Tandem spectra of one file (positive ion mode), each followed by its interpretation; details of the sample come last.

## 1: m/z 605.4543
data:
  209.0786: 999  # C9H14NaO4+
  605.4535: 369  # precursor
  210.0819: 135
  255.2331: 118  # C16H31O2+
  563.5197: 112
  87.0440: 92  # C4H7O2+
  59.0496: 43  # C3H7O+
  256.2355: 41
  81.0701: 34
  410.8777: 30
Interpretation: Best ion formula, uncertain: C38H62NaO4+. This ion alone may not settle the call. Estimated probability 0.72. RT 7.4 min.

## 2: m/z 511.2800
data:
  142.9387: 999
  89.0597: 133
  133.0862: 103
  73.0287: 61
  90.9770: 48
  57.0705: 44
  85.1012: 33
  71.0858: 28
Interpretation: Low-mass fragments fit 89.0597 C4H9O2+, 73.0287 C3H5O2+. RT 7.4 min.

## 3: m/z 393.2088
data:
  393.2100: 999  # precursor
  90.9767: 142
  89.0598: 98  # C4H9O2+
  195.1233: 60  # C8H19O5+
  71.0859: 36  # C5H11+
  158.9641: 35
  57.0703: 34  # C4H9+
  133.0857: 33  # C6H13O3+
  73.0286: 30  # C3H5O2+
  149.0235: 27  # C8H5O3+
Interpretation: The ion is C16H34NaO9+. This ion alone may not settle the call. Estimated probability 0.96. RT 7.3 min.

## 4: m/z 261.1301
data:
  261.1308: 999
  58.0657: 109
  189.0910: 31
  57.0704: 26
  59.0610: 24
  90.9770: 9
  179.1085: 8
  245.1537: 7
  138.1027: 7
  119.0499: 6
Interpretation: The ion is C10H22NaO6+. This ion alone may not settle the call. RT 7.4 min.

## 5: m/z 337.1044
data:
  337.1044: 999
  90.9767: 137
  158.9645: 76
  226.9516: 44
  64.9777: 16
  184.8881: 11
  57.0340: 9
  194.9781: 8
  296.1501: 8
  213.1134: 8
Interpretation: The ion is C18H18NaO5+. This ion alone may not settle the call. RT 7.3 min.

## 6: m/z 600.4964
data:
  397.3830: 999  # C29H49+
  398.3873: 309
  161.1325: 284  # C12H17+
  147.1168: 277  # C11H15+
  135.1168: 209  # C10H15+
  81.0701: 204  # C6H9+
  95.0856: 170  # C7H11+
  109.1015: 165  # C8H13+
  175.1483: 137  # C13H19+
  243.2111: 134  # C18H27+
Interpretation: Best ion formula, uncertain: C38H66NO4+. A better scan would help confirm this. Estimated probability 0.76. RT 7.4 min.

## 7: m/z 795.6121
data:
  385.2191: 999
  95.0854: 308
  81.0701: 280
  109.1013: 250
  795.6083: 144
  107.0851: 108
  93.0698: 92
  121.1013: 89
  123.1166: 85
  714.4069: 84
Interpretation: Low-mass fragments fit 123.1166 C9H15+, 121.1013 C9H13+, 109.1013 C8H13+, 107.0851 C8H11+, 95.0854 C7H11+, 93.0698 C7H9+, 81.0701 C6H9+. RT 7.3 min.

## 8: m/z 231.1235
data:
  231.1233: 999  # precursor
  150.0660: 309  # C7H8N3O+ loss of C5H7N
  149.0711: 309  # C8H9N2O+ loss of C4H6N2
  190.0973: 285  # C10H12N3O+ loss of C2H3N
  162.9979: 207
  148.0868: 197  # C8H10N3+ loss of C4H5NO
  104.0084: 185
  87.9771: 183
  189.1138: 159  # C10H13N4+ loss of C2H2O
  83.0605: 158  # C4H7N2+
Interpretation: Best ion formula, uncertain: C12H15N4O+. A better scan would help confirm this. Estimated probability 0.89. RT 7.4 min.

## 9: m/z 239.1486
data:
  89.0598: 999  # C4H9O2+
  133.0860: 383  # C6H13O3+
  73.0288: 351  # C3H5O2+
  195.1228: 305  # C8H19O5+ loss of C2H4O
  177.1122: 52  # C8H17O4+ loss of C2H6O2
  90.0631: 48
  239.1506: 48  # precursor
  223.1177: 45  # C9H19O6+ loss of CH4
  107.0702: 38
  151.0967: 37
Interpretation: [M+H]+ of C10H22O6, probably pentaethylene glycol, OCCOCCOCCOCCOCCO. Class: Organooxygen compounds. Estimated probability 0.88. RT 7.4 min.
Chance of each structure for C10H22O6 [M+H]+: pentaethylene glycol, OCCOCCOCCOCCOCCO: 88%; not listed: 12%

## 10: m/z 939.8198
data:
  603.5347: 999
  95.0856: 531  # C7H11+
  69.0703: 401  # C5H9+
  81.0701: 371  # C6H9+
  604.5381: 352
  83.0857: 348  # C6H11+
  67.0547: 295  # C5H7+
  97.1013: 287  # C7H13+
  109.1013: 260  # C8H13+
  121.1013: 176  # C9H13+
Interpretation: Best ion formula, uncertain: C59H107N2O6+. This ion alone may not settle the call. Estimated probability 0.62. RT 7.4 min.

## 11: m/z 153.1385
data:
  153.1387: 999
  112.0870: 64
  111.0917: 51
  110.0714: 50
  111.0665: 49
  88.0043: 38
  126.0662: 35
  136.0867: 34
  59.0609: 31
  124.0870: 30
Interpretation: Best ion formula, uncertain: C9H17N2+. RT 7.3 min.

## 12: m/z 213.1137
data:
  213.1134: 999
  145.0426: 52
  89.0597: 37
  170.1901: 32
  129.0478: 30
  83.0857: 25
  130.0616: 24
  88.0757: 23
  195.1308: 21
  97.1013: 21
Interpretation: Best ion formula, uncertain: C12H13N4+. This ion alone may not settle the call. RT 7.3 min.

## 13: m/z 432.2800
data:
  89.0598: 999  # C4H9O2+
  133.0859: 675  # C6H13O3+
  90.9767: 579
  158.9641: 377
  226.9516: 368
  119.0856: 267  # C9H11+
  177.1123: 160  # C8H17O4+
  415.2555: 128  # C18H39O10+ loss of NH3
  135.0804: 93  # C9H11O+
  87.0441: 59  # C4H7O2+
Interpretation: [M+NH4]+ of C18H38O10, probably Nonaethylene glycol, OCCOCCOCCOCCOCCOCCOCCOCCOCCO. Class: Organooxygen compounds. Estimated probability 0.89. RT 7.3 min.
Chance of each structure for C18H38O10 [M+NH4]+: Nonaethylene glycol, OCCOCCOCCOCCOCCOCCOCCOCCOCCO: 89%; not listed: 11%

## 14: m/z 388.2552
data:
  89.0598: 999  # C4H9O2+
  133.0859: 617  # C6H13O3+
  371.2274: 181  # C16H35O9+ loss of NH3
  177.1123: 168  # C8H17O4+
  87.0443: 46  # C4H7O2+
  90.0630: 44
  372.2306: 38
  134.0894: 36
  184.8890: 31
  107.0704: 31
Interpretation: [M+NH4]+ of C16H34O9, probably Octaethylene glycol, OCCOCCOCCOCCOCCOCCOCCOCCO. Estimated probability 0.90. RT 7.4 min.
Chance of each structure for C16H34O9 [M+NH4]+: Octaethylene glycol, OCCOCCOCCOCCOCCOCCOCCOCCO: 90%; not listed: 10%

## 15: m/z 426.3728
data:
  426.3732: 999  # precursor
  159.1171: 370  # C12H15+
  384.3633: 311  # C27H46N+ loss of C2H2O
  367.3358: 307  # C27H43+ loss of C2H5NO
  90.9767: 154
  95.0857: 147  # C7H11+
  101.0710: 137
  385.3644: 111
  147.1171: 99  # C11H15+
  81.0701: 96  # C6H9+
Interpretation: Best ion formula, uncertain: C29H48NO+. A better scan would help confirm this. Estimated probability 0.74. RT 7.4 min.

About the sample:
Source: Homo sapiens
Mass spectrometer: Q Exactive
Study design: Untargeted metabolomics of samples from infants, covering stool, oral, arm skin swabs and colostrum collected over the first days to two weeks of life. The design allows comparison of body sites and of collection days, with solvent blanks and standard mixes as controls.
Sample: method: C18 reverse phase, positive ESI, Q Exactive; material: feces; time: day 6; extract: ethanol-water (9:1)
MassIVE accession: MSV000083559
